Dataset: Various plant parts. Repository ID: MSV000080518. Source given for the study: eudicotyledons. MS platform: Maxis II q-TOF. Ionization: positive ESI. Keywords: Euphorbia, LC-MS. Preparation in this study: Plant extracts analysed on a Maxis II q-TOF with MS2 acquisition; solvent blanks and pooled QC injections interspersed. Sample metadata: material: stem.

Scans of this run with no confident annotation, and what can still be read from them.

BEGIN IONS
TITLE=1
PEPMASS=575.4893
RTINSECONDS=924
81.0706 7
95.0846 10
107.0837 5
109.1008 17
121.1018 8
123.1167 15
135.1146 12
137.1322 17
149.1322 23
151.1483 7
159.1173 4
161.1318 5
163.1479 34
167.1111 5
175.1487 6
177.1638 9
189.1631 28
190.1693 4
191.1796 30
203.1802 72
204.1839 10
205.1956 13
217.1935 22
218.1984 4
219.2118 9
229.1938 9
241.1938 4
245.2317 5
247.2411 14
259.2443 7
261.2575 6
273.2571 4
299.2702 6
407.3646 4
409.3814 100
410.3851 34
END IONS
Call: Assigned ions: 409.3814 C30H49+, 203.1802 C15H23+, 191.1796 C14H23+, 189.1631 C14H21+, 163.1479 C12H19+, 149.1322 C11H17+. Likely formula C40H62O2 ([M+H]+, ion C40H63O2+).

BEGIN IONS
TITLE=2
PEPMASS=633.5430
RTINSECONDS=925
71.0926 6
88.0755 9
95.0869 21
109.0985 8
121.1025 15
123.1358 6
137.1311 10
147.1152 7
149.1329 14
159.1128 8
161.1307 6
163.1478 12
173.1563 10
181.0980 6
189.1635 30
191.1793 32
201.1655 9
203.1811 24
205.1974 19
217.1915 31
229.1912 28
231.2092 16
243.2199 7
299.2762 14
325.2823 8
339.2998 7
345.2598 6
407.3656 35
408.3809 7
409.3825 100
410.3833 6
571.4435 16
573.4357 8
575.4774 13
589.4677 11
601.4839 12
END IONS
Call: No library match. No confident formula. Low-mass fragments fit 149.1329 C11H17+, 121.1025 C9H13+, 95.0869 C7H11+, 88.0755 C4H10NO+.

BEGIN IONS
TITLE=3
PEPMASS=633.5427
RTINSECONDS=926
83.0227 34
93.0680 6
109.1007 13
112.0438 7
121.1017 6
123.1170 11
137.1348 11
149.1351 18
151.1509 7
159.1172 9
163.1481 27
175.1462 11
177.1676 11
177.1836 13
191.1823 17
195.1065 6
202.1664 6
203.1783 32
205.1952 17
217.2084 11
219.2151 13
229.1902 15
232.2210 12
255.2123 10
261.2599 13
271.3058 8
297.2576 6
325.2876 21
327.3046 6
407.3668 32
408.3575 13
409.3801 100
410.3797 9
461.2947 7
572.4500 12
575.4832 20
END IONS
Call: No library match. No confident formula. Low-mass fragments fit 121.1017 C9H13+, 83.0227 C3H3N2O+.

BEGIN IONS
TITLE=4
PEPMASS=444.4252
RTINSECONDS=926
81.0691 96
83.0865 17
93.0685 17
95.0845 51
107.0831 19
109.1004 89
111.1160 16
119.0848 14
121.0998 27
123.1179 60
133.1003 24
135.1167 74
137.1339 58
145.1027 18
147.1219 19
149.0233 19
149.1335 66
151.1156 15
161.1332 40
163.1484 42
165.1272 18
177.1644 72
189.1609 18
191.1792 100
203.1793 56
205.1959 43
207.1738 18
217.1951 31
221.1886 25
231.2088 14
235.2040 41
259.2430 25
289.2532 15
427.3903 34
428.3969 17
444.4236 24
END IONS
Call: Likely formula C30H50O ([M+NH4]+, ion C30H54NO+). A better scan would help confirm this.

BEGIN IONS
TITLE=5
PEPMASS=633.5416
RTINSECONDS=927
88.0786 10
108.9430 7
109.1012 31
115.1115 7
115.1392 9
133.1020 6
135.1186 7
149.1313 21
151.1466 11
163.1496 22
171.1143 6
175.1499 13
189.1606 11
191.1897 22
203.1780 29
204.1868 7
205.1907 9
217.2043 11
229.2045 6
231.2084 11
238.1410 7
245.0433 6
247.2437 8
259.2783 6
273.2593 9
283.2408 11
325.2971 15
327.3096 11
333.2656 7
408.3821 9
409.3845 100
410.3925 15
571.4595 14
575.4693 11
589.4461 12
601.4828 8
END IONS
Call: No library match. No confident formula. Low-mass fragments fit 163.1496 C12H19+.

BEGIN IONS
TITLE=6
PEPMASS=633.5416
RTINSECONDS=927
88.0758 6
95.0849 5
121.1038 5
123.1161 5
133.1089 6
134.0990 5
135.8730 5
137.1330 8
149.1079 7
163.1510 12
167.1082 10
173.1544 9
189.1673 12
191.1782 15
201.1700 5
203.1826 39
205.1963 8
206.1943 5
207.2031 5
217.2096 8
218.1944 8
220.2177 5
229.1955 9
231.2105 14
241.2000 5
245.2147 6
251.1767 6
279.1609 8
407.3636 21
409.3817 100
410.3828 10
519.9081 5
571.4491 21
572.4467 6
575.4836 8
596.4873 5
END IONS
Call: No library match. No confident formula. Low-mass fragments fit 137.1330 C10H17+, 88.0758 C4H10NO+.

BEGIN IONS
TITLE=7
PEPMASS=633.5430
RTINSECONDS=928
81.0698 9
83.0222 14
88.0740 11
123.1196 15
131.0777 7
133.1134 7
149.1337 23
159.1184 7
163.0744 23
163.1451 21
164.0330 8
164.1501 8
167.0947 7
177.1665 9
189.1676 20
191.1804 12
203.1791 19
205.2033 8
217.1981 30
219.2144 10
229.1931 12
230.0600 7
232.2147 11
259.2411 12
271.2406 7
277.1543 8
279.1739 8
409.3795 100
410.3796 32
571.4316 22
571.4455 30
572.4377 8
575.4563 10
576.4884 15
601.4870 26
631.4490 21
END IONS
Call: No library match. No confident formula. Low-mass fragments fit 149.1337 C11H17+, 88.0740 C4H10NO+, 83.0222 C3H3N2O+.

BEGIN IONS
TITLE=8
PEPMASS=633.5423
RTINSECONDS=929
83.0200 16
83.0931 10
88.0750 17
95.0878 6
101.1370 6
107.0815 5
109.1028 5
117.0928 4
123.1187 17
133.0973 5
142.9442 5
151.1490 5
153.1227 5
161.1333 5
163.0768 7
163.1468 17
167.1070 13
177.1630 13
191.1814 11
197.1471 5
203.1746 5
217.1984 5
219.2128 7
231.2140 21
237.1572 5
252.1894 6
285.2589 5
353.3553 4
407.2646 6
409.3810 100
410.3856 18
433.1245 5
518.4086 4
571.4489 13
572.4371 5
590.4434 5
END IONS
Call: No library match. No confident formula. Low-mass fragments fit 109.1028 C8H13+, 88.0750 C4H10NO+.
